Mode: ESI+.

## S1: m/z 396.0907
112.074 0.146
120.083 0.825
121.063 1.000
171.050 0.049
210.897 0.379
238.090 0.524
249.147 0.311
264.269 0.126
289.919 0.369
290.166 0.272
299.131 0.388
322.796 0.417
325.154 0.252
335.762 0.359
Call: Candidate ion formulas, none certain: C18H22NO5S2+, score 0.09. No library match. RT 3.5 min.

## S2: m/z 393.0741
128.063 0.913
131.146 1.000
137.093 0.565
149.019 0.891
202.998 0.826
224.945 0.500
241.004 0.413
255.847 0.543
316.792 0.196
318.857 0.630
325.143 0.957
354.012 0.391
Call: Tentative composition C20H14ClN4O3+. This scan alone may not settle the call. RT 3.3 min.

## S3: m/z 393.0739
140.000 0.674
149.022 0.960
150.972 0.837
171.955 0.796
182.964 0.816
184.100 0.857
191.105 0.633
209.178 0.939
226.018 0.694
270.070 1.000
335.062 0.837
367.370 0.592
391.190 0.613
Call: Tentative composition C20H14ClN4O3+. This scan alone may not settle the call. RT 3.3 min.

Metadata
Instrument: maXis
Run type: standard
Method: Bruker maXis qTOF, positive ESI, C18 reversed phase LC-MS/MS
Material: natural product library compound MLS001140853
Dataset: NIH Natural Products Library
